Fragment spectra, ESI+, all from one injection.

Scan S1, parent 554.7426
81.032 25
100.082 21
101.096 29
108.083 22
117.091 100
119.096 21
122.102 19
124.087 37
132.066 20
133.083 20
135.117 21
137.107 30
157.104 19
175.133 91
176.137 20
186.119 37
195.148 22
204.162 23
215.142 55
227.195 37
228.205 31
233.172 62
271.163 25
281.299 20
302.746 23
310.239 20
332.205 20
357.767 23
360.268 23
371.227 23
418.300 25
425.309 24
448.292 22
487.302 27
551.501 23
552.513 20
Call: By mass alone: 137.107 C8H13N2+, 135.117 C10H15+, 132.066 C5H10NO3+, 117.091 C6H13O2+. Observed at 526 s.

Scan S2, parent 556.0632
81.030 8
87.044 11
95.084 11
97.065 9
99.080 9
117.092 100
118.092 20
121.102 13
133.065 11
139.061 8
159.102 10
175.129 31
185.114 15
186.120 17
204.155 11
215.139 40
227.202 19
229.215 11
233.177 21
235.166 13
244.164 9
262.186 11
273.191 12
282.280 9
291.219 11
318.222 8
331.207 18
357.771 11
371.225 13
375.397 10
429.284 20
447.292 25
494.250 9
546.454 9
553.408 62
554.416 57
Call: By mass alone: 159.102 C8H15O3+, 117.092 C6H13O2+, 97.065 C6H9O+, 87.044 C4H7O2+. Observed at 527 s.

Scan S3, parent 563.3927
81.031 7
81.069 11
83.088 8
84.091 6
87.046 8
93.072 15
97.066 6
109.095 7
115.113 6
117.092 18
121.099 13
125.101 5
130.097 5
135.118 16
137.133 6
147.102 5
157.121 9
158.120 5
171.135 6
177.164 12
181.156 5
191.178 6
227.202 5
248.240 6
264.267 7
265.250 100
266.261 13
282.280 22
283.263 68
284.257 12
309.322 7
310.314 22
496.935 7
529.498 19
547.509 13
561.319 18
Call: Tentative composition C33H55O7+. This scan alone may not settle the call. Observed at 528 s.

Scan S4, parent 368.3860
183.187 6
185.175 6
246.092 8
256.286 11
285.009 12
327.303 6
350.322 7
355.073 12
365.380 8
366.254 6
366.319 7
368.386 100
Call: Tentative composition C24H50NO+. This scan alone may not settle the call. Observed at 531 s.

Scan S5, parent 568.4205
81.071 6
83.085 7 C6H11+
85.101 6 C6H13+
117.091 67 C6H13O2+
137.134 6
139.112 7 C9H15O+
146.113 11
153.128 7 C10H17O+
163.146 10
165.163 7 C12H21+
167.142 7 C11H19O+
171.140 9
175.134 39 C12H17N+•
177.163 9 C13H21+
204.154 8
233.177 8
247.240 13 C18H31+
265.251 85 C18H33O+
266.255 22
281.295 12
282.279 49 C18H36NO+
283.261 100 C18H35O2+
284.267 16
299.306 10
309.329 18
310.312 55
311.311 14
327.307 6
327.334 8
371.240 6 C20H35O6+
529.491 8
530.491 6
547.506 17
548.503 9
565.565 67
566.570 32
Call: Tentative composition C32H58NO7+. This scan alone may not settle the call. Observed at 533 s.

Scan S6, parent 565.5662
117.090 5 C6H13O2+
175.132 5
265.251 4 C18H33O+
281.294 12 C18H37N2+
282.279 78 C18H36NO+
283.280 17
299.306 15 C18H39N2O+
300.309 3
309.325 13 C20H41N2+
310.310 72 C20H40NO+
311.313 18
327.338 16 C20H43N2O+
565.568 100 C36H73N2O2+ (precursor)
Call: Likely N-[2-(hexadecanoylamino)ethyl]octadecanamide, CCCCCCCCCCCCCCCCCC(=O)NCCNC(=O)CCCCCCCCCCCCCCC or a close isomer (C36H72N2O2, [M+H]+). Observed at 540 s.
Chance of each structure for C36H72N2O2 [M+H]+: N-[2-(hexadecanoylamino)ethyl]octadecanamide, CCCCCCCCCCCCCCCCCC(=O)NCCNC(=O)CCCCCCCCCCCCCCC: 0.73 | none of these: 0.27

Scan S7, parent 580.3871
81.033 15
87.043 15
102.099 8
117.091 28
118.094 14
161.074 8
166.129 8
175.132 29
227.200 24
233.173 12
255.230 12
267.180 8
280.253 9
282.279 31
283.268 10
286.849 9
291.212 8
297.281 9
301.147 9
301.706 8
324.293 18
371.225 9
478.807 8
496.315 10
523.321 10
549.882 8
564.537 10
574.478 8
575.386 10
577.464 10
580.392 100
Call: By mass alone: 117.091 C6H13O2+, 87.043 C4H7O2+. Observed at 541 s.

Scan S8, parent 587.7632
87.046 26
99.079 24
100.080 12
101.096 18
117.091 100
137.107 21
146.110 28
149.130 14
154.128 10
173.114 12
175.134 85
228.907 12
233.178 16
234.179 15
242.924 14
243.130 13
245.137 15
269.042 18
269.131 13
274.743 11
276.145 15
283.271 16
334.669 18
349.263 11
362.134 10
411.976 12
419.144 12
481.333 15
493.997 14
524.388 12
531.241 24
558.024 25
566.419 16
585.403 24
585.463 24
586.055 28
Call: By mass alone: 137.107 C8H13N2+, 117.091 C6H13O2+. Observed at 542 s.

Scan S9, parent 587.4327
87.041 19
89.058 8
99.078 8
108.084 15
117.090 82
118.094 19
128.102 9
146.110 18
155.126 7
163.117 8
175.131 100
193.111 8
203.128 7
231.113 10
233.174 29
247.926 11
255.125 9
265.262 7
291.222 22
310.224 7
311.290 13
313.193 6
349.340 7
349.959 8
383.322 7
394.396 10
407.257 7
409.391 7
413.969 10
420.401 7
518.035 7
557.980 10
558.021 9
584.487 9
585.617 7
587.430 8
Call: Tentative composition C36H59O6+. This scan alone may not settle the call. Observed at 543 s.

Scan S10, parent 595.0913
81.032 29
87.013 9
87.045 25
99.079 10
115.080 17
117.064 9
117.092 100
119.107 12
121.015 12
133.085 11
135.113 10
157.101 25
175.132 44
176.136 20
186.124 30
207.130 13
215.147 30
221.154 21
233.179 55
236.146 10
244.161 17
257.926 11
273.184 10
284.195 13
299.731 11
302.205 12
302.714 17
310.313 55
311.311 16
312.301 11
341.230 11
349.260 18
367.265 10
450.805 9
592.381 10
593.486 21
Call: By mass alone: 157.101 C12H13+, 119.107 C6H15O2+, 117.092 C6H13O2+. Observed at 544 s.

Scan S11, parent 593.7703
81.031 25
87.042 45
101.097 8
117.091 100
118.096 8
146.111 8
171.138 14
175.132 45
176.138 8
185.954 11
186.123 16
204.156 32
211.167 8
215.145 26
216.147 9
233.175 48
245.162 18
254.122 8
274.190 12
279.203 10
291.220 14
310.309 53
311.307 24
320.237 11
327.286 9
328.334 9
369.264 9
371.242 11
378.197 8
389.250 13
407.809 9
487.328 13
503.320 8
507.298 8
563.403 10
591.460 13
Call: By mass alone: 171.138 C10H19O2+, 117.091 C6H13O2+. Observed at 545 s.

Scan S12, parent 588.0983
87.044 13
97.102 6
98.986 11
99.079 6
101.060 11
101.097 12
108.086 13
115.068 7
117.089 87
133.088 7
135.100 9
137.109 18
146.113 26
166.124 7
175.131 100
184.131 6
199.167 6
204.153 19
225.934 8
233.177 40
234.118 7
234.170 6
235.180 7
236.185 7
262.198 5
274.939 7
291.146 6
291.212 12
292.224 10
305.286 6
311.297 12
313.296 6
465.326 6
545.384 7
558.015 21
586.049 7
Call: By mass alone: 101.097 C6H13O+, 87.044 C4H7O2+. Observed at 546 s.

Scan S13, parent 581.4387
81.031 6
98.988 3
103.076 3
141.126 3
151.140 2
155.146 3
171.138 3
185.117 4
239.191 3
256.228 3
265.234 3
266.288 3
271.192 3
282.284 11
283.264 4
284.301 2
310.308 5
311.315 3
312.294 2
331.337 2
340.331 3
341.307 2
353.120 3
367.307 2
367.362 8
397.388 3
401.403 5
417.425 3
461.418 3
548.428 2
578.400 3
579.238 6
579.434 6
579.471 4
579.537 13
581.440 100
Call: Tentative composition C32H62NaO7+. This scan alone may not settle the call. Observed at 548 s.

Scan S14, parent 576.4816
227.199 100 C14H27O2+
228.200 14
296.252 5
573.352 5
576.482 6 C32H66NO7+ (precursor)
Call: Likely formula C32H62O7 ([M+NH4]+, ion C32H66NO7+). This scan alone may not settle the call. Observed at 549 s.
Chance of each structure for C32H62O7 [M+NH4]+: CCCCCCCCCCCC(=O)OCCOCCOCCOCCOC(=O)CCCCCCCCCCC: 0.24 | none of these: 0.76

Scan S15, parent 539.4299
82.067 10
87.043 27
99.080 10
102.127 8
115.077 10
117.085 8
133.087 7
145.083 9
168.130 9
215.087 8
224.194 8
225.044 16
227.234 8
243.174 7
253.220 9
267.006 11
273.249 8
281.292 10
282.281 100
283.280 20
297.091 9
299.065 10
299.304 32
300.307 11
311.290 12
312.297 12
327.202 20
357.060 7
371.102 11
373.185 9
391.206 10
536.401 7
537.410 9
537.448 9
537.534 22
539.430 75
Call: Tentative composition C30H60NaO6+. Another ion of the same compound would help confirm this. Much of the strong signal is not assigned to this ion. Observed at 551 s.

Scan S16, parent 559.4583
171.137 14 C10H19O2+
199.166 15
227.200 100 C14H27O2+
228.208 19
255.233 18
256.234 4
283.265 13
Call: Composition C32H63O7+; not identified further. This scan alone may not settle the call. Observed at 552 s.

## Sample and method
Species: Homo sapiens
Acquired on: maXis
Study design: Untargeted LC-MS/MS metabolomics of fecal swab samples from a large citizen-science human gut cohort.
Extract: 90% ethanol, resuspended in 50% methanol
Clinical group: healthy
Material: feces
Data set: AmericanGut3K dataset
Tags: Fecal
